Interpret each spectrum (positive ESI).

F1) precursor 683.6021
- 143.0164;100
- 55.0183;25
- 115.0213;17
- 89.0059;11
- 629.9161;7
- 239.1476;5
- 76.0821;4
Candidate ion formulas, none certain: C42H83O4S+ (75% of fragment height). Fragments with one fitting formula: 55.0183 C3H3O+.

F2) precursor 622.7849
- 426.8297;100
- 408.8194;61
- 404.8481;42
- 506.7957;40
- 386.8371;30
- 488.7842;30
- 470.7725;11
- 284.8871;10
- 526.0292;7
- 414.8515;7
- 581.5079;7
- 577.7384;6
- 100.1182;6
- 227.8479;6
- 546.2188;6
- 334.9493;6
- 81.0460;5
Likely inorganic or metal-containing ion. Confidence 0.80.

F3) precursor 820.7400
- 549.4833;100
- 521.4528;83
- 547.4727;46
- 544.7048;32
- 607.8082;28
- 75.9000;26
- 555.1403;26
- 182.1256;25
The ion is C51H98NO6+.

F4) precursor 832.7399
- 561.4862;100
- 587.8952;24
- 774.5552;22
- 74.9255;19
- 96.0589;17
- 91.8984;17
C52H98NO6+; most likely C52H94O6 as [M+NH4]+. No structure assigned. Likely class: Glycerolipids. Confidence 0.80.
Peak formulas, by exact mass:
561.4862 C36H65O4+

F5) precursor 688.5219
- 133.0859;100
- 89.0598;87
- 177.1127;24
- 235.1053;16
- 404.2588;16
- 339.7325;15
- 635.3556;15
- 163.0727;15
Tentatively CCCCCCCCCCCCOCCOCCOCCOCCOCCOCCOCCOCCOCCOCCOCCO or a related isomer (C34H70O12, [M+NH4]+). Likely class: Organooxygen compounds. Confidence 0.66.
Peak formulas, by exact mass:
177.1127 C8H17O4+
133.0859 C6H13O3+
89.0598 C4H9O2+
Chance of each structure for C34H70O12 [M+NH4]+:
CCCCCCCCCCCCOCCOCCOCCOCCOCCOCCOCCOCCOCCOCCOCCO, p=0.66
something else, p=0.34

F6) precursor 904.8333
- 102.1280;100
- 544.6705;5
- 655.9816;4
Ion formula probably C57H110NO6+. Confidence 0.80.

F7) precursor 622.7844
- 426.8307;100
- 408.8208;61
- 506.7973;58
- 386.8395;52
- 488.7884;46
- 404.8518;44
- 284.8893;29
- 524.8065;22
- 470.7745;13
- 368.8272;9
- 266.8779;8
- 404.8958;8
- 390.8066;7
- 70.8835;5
Likely inorganic or metal-containing ion. Confidence 0.80.

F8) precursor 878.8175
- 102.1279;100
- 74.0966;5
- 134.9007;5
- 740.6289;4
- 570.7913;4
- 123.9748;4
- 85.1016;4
Ion formula probably C55H108NO6+. Confidence 0.76.
Peak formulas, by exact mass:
85.1016 C6H13+

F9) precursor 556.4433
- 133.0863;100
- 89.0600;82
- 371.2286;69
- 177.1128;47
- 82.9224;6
[M+NH4]+ of C28H58O9; probably Octaethylene glycol monododecyl ether, CCCCCCCCCCCCOCCOCCOCCOCCOCCOCCOCCOCCO or a near isomer. Likely class: Organooxygen compounds. Confidence 0.75.
Peak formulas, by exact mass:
371.2286 C16H35O9+
177.1128 C8H17O4+
133.0863 C6H13O3+
89.0600 C4H9O2+
Chance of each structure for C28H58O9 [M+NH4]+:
Octaethylene glycol monododecyl ether, CCCCCCCCCCCCOCCOCCOCCOCCOCCOCCOCCOCCO, p=0.75
something else, p=0.25

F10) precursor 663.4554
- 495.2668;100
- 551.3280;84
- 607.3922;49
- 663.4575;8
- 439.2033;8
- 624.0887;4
[M+H]+ of C42H63O4P, probably Tris(2,4-di-tert-butylphenyl)phosphate, CC(C)(C)c1ccc(OP(=O)(Oc2ccc(C(C)(C)C)cc2C(C)(C)C)Oc2ccc(C(C)(C)C)cc2C(C)(C)C)c(C(C)(C)C)c1. Likely class: Organic phosphoric acids and derivatives. Confidence 0.80.
Peak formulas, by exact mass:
663.4575 precursor
607.3922 C38H56O4P+
551.3280 C34H48O4P+
495.2668 C30H40O4P+
439.2033 C26H32O4P+
Chance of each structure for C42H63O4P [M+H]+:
Tris(2,4-di-tert-butylphenyl)phosphate, CC(C)(C)c1ccc(OP(=O)(Oc2ccc(C(C)(C)C)cc2C(C)(C)C)Oc2ccc(C(C)(C)C)cc2C(C)(C)C)c(C(C)(C)C)c1, p=0.80
tris(3,5-ditert-butylphenyl) phosphate, CC(C)(C)c1cc(OP(=O)(Oc2cc(C(C)(C)C)cc(C(C)(C)C)c2)Oc2cc(C(C)(C)C)cc(C(C)(C)C)c2)cc(C(C)(C)C)c1, p=0.04
something else, p=0.16

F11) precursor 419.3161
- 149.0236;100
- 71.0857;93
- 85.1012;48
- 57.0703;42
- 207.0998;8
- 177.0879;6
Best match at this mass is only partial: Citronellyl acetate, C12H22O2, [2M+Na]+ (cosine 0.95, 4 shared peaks). Candidate ion formulas, none certain: C26H43O4+ (73% of fragment height). If right, neutral C26H42O4, [M+H]+. Assuming C26H43O4+: fragments: 149.0236 C8H5O3+, 85.1012 C6H13+, 71.0857 C5H11+, 57.0703 C4H9+.

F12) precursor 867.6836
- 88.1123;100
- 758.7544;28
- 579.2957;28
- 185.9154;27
The ion is C53H96KO6+. Another ion of the same compound would help confirm this. Much of the strong signal is not assigned to this ion.

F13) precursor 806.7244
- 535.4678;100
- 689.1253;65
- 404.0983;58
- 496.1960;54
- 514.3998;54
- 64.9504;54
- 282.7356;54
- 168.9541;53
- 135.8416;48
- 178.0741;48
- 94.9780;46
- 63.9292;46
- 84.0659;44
Ion formula probably C50H96NO6+. Much of the strong signal is not assigned to this ion.

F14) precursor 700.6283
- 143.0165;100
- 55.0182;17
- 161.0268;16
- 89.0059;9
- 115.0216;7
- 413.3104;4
Ion formula probably C42H86NO4S+. Confidence 0.58.
Peak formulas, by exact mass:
161.0268 C6H9O3S+
143.0165 C6H7O2S+
115.0216 C5H7OS+
89.0059 C3H5OS+
55.0182 C3H3O+
Chance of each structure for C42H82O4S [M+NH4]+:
CC(C)CCCCCCCCCCCCCCCOC(=O)CCSCCC(=O)OCCCCCCCCCCCCCCCC(C)C, p=0.20
octadecyl 3-(3-octadecoxy-3-oxopropyl)sulfanylpropanoate, CCCCCCCCCCCCCCCCCCOC(=O)CCSCCC(=O)OCCCCCCCCCCCCCCCCCC, p=0.11
CCCCCCCCC(CCCCCCCC)COC(=O)CCSCCC(=O)OCC(CCCCCCCC)CCCCCCCC, p=0.07
something else, p=0.62

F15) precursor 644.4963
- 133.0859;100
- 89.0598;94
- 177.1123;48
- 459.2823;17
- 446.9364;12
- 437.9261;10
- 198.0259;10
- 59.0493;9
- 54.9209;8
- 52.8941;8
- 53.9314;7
C32H70NO11+; most likely C32H66O11 as [M+NH4]+. No structure assigned. Likely class: Organooxygen compounds. Confidence 0.86.
Peak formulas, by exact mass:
459.2823 C20H43O11+
177.1123 C8H17O4+
133.0859 C6H13O3+
89.0598 C4H9O2+
59.0493 C3H7O+
Chance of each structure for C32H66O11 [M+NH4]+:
CCCCCCCCCCCCOCCOCCOCCOCCOCCOCCOCCOCCOCCOCCO, p=0.37
CC(C)CC(C)CC(CC(C)C)OCCOCCOCCOCCOCCOCCOCCOCCOCCOCCO, p=0.06
CCCCCCCCCCC(C)OCCOCCOCCOCCOCCOCCOCCOCCOCCOCCO (in silico), p=0.04
something else, p=0.53

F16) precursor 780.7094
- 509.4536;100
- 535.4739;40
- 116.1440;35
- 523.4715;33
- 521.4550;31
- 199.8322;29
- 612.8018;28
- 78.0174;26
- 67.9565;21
The ion is C48H94NO6+.

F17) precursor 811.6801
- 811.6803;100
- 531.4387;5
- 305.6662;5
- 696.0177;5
The ion is C50H92NaO6+. Another ion of the same compound would help confirm this.

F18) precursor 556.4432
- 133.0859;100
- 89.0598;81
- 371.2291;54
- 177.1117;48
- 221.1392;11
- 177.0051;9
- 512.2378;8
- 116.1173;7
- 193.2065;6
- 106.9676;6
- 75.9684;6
[M+NH4]+ of C28H58O9; probably Octaethylene glycol monododecyl ether, CCCCCCCCCCCCOCCOCCOCCOCCOCCOCCOCCOCCO or a near isomer. Likely class: Organooxygen compounds. Confidence 0.74.
Peak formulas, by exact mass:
371.2291 C16H35O9+
221.1392 C10H21O5+
177.1117 C8H17O4+
133.0859 C6H13O3+
89.0598 C4H9O2+
Chance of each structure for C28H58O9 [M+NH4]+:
Octaethylene glycol monododecyl ether, CCCCCCCCCCCCOCCOCCOCCOCCOCCOCCOCCOCCO, p=0.74
something else, p=0.26

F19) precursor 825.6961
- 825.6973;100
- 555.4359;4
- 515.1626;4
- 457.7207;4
The ion is C51H94NaO6+. This scan alone may not settle the call.

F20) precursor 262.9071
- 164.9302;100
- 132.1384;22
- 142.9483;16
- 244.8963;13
Likely inorganic or metal-containing ion. Confidence 0.80.

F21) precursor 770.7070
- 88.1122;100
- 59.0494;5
Fragments with one fitting formula: 88.1122 C5H14N+, 59.0494 C3H7O+.

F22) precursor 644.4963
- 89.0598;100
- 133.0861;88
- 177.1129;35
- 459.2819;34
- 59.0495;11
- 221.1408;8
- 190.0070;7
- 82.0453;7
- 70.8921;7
C32H70NO11+; most likely C32H66O11 as [M+NH4]+. No structure assigned. Likely class: Organooxygen compounds. Confidence 0.88.
Peak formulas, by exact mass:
459.2819 C20H43O11+
177.1129 C8H17O4+
133.0861 C6H13O3+
89.0598 C4H9O2+
59.0495 C3H7O+
Chance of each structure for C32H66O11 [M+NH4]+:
CCCCCCCCCCCCOCCOCCOCCOCCOCCOCCOCCOCCOCCOCCO, p=0.37
CC(C)CC(C)CC(CC(C)C)OCCOCCOCCOCCOCCOCCOCCOCCOCCOCCO, p=0.06
CCCCCCCCCCC(C)OCCOCCOCCOCCOCCOCCOCCOCCOCCOCCO (in silico), p=0.04
something else, p=0.53

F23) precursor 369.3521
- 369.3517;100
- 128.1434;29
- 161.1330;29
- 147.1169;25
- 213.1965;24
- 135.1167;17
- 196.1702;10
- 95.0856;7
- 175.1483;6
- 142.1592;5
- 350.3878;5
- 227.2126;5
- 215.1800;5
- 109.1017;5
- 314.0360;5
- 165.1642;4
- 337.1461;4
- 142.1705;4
The ion is C27H45+. This scan alone may not settle the call.

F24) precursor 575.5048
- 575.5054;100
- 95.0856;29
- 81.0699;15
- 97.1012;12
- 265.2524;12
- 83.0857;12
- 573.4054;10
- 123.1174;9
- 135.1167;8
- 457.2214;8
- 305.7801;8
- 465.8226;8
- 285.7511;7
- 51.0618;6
Ion formula probably C37H67O4+. Confidence 0.88.
Peak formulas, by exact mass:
575.5054 precursor
265.2524 C18H33O+
135.1167 C10H15+
123.1174 C9H15+
97.1012 C7H13+
95.0856 C7H11+
83.0857 C6H11+
81.0699 C6H9+

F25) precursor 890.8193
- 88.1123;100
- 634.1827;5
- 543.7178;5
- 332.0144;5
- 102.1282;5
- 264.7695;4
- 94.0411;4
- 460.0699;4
Ion formula probably C56H108NO6+. Confidence 0.82.

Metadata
Organism: Homo sapiens
Acquired on: Thermo Q Exactive Orbitrap
Study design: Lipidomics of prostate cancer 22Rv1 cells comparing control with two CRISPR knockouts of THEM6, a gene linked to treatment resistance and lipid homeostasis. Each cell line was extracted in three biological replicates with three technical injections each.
This injection: genotype: wild type control; extract: butanol-methanol 1:1; material: prostate cancer cells; strain: 22Rv1; condition: 22rv1_CTL
Title: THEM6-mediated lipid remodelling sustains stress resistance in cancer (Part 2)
